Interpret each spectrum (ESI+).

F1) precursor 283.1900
74.997:6.26
81.070:28.00 C6H9+
95.085:55.81 C7H11+
99.043:9.34 C5H7O2+
107.049:13.31 C7H7O+
109.101:17.88 C8H13+
133.101:10.50 C10H13+
135.117:23.73 C10H15+
137.132:100.00 C10H17+
139.820:8.06
143.048:9.36 C10H7O+
143.094:10.45
143.930:8.92
186.220:19.12
187.075:18.84
193.958:9.86
219.173:13.39 C15H23O+ (CH2O2 + H2O lost)
247.168:16.86 C16H23O2+ (2 H2O lost)
Assignment: Ion formula probably C16H27O4+. Observed at 10.4 min.

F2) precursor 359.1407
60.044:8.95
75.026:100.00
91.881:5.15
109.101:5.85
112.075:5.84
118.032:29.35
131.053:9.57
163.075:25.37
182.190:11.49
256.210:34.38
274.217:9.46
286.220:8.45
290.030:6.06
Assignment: Fragments with one fitting formula: 109.101 C8H13+, 60.044 C2H6NO+. No confident formula. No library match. Observed at 10.7 min.

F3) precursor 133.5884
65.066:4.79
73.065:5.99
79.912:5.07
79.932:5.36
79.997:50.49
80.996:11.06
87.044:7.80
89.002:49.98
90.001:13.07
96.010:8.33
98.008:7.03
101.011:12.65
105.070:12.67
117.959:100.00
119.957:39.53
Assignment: No confident formula. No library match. Observed at 10.8 min.

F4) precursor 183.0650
67.054:8.27 C5H7+
72.937:10.01
77.038:11.12 C6H5+
81.070:10.21 C6H9+
95.049:81.01 C6H7O+ (C3H4O3 lost)
95.085:16.58 C7H11+ (C2O4 lost)
97.969:30.54
98.984:32.30
100.957:8.99
113.964:100.00
123.044:55.37 C7H7O2+ (C2H4O2 lost)
140.047:23.39 C7H8O3+•
141.958:30.96
155.070:25.49 C8H11O3+ (CO lost)
165.054:4.43 C9H9O3+ (H2O lost)
183.065:10.90 C9H11O4+ precursor
Assignment: Likely formula C9H10O4 ([M+H]+, ion C9H11O4+). Observed at 10.0 min.
Candidates for C9H10O4 [M+H]+, with the chance of each: 38% Syringaldehyde, COc1cc(C=O)cc(OC)c1O; 62% something else

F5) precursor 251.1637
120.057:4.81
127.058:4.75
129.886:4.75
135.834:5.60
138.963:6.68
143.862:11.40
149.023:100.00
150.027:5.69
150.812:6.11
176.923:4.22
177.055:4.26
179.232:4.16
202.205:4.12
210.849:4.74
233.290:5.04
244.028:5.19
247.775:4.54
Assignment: Composition C15H23O3+; not identified further. This scan alone may not settle the call. Much of the strong signal is not assigned to this ion. Observed at 10.8 min.

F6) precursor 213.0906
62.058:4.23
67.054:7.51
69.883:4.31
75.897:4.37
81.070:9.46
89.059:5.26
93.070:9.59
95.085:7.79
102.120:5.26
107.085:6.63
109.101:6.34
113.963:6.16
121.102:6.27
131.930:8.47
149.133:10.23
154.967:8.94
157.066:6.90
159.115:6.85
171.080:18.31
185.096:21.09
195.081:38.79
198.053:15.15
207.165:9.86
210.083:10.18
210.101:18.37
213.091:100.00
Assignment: Likely formula C14H12O2 ([M+H]+, ion C14H13O2+). Observed at 10.2 min.

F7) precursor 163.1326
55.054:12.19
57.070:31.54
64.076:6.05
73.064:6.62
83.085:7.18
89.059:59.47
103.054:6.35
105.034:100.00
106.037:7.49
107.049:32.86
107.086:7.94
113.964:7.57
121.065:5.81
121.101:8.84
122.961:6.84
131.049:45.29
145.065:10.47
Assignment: Likely formula C8H18O3 ([M+H]+, ion C8H19O3+). Much of the strong signal is not assigned to this ion. Observed at 10.5 min.

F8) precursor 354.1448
56.955:4.02
59.049:11.27 C3H7O+
78.030:4.89
80.023:4.30
87.044:6.04 C4H7O2+
103.075:51.66 C5H11O2+
129.874:7.16
132.921:6.68
204.026:6.82
227.080:82.62 C13H11N2O2+
237.066:13.46 C14H9N2O2+
248.205:6.44
251.162:6.85
255.075:100.00 C14H11N2O3+ (C5H9NO lost)
278.850:7.81
315.731:8.49
345.395:10.43
Assignment: Ion formula probably C19H20N3O4+. Observed at 10.5 min.
Candidates for C19H19N3O4 [M+H]+, with the chance of each: 14% CCOC(=O)c1c(C)nc(C)c(C(=O)OCCC#N)c1-c1cccnc1; 8% Cc1nc(C)c(C(=O)OC(C)CCC#N)c(-c2cccnc2)c1C(=O)O; 78% something else

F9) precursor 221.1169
97.969:10.74
113.964:20.25
137.964:11.96
141.958:22.42
149.023:100.00 C8H5O3+ (C5H12 lost)
150.027:6.12
177.054:10.03 C10H9O3+ (C3H8 lost)
181.122:4.12
182.961:4.19
205.049:7.20
Assignment: Ion formula probably C13H17O3+. Observed at 10.2 min.

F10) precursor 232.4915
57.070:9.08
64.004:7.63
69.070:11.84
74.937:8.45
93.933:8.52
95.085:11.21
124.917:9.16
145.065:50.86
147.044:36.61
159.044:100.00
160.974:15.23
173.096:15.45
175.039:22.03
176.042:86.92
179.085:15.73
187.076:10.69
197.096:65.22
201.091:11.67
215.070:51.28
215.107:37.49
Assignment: No confident formula. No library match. Observed at 10.6 min.

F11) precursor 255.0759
95.085:5.89
109.101:5.88
139.075:6.02
149.132:6.04
195.136:10.42
214.216:12.23
227.081:100.00 C13H11N2O2+ (CO lost)
228.084:6.52
237.065:10.41 C14H9N2O2+ (H2O lost)
255.076:54.00 C14H11N2O3+ precursor
Assignment: Likely formula C14H10N2O3 ([M+H]+, ion C14H11N2O3+). Observed at 10.2 min.

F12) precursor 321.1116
81.070:6.56 C6H9+
99.104:6.47
109.101:7.33
111.044:7.07 C6H7O2+
129.065:7.81
130.050:7.84
137.060:10.37 C8H9O2+
147.076:9.42
151.039:10.44 C8H7O3+
152.042:7.99
153.054:7.01 C8H9O3+
167.070:11.92 C9H11O3+
175.112:38.31
186.221:7.32
230.928:7.04
261.091:39.14 C18H13O2+ (C2H4O2 lost)
278.092:6.26
289.085:63.38 C19H13O3+ (CH4O lost)
306.087:30.05 C19H14O4+•
321.111:100.00 C20H17O4+ precursor
Assignment: Ion formula probably C20H17O4+. Observed at 9.9 min.

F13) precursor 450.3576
74.096:16.88
95.086:4.07 C7H11+
97.065:19.68 C6H9O+
107.086:6.50 C8H11+
109.101:36.01 C8H13+
119.085:5.10 C9H11+
127.112:29.44 C8H15O+
135.116:9.06 C10H15+
145.102:8.20 C11H13+
147.117:30.79 C11H15+
159.117:6.71 C12H15+
161.133:10.35 C12H17+
173.132:8.11 C13H17+
191.143:8.25 C13H19O+
199.148:7.53 C15H19+
203.180:10.50 C15H23+
209.154:50.59 C13H21O2+
215.179:57.18 C16H23+
260.177:4.32
271.341:4.68
299.237:18.64
311.236:56.35
313.361:4.94
379.300:18.73 C27H39O+ (H9NO3 lost)
397.309:100.00 C27H41O2+ (2 H2O + NH3 lost)
398.311:8.99
Assignment: Likely formula C27H44O4 ([M+NH4]+, ion C27H48NO4+). Observed at 10.5 min.
Candidates for C27H44O4 [M+NH4]+, with the chance of each: 31% Calcitetrol, C=C1C(=CC=C2CCCC3(C)C2CCC3C(C)CCC(O)C(C)(C)O)CC(O)CC1O; 12% 1alpha,23S,25-trihydroxycholecalciferol, C=C1C(=CC=C2CCCC3(C)C2CCC3C(C)CC(O)CC(C)(C)O)CC(O)CC1O; 9% C=C1C(=CC=C2CCCC3(C)C2CCC3C(C)(O)CC(O)CC(C)C)CC(O)CC1O; 48% something else

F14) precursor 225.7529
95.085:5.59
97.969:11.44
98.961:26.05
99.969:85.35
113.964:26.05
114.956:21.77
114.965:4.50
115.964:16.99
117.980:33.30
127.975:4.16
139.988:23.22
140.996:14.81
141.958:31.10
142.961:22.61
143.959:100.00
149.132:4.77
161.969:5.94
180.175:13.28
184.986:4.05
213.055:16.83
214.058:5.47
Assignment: Reads as inorganic or metal-containing ion. Observed at 10.6 min.

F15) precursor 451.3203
59.060:5.08
95.085:4.89 C7H11+
116.902:4.46
117.130:4.84
119.085:8.30 C9H11+
121.101:4.66 C9H13+
133.101:6.00 C10H13+
137.059:61.28 C8H9O2+
143.895:5.86
147.044:100.00 C9H7O2+
149.917:5.33
159.116:6.53 C12H15+
171.118:5.79
187.148:8.73 C14H19+
200.859:5.52
201.164:9.90 C15H21+
220.101:7.96
265.040:7.22
335.723:7.95
Assignment: Ion formula probably C30H43O3+. Observed at 10.3 min.

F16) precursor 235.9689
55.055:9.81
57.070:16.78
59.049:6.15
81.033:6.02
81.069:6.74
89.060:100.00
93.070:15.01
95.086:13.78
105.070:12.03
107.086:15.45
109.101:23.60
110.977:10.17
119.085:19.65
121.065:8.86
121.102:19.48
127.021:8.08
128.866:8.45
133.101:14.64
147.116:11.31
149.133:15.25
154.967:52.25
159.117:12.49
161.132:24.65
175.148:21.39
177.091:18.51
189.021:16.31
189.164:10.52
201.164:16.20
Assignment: No confident formula. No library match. Observed at 10.6 min.

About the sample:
Listed for the study as a whole: Aspergillaceae sp., Meruliaceae sp.
Acquired on: Q Exactive Plus
Preparation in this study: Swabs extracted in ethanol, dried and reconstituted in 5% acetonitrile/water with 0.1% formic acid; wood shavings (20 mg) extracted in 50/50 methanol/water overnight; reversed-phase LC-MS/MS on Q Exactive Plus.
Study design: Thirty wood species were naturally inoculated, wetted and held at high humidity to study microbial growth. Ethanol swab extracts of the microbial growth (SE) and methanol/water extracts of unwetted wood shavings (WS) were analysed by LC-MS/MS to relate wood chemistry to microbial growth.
Material: unwetted wood shavings
Extract: 50/50 methanol/water
Study: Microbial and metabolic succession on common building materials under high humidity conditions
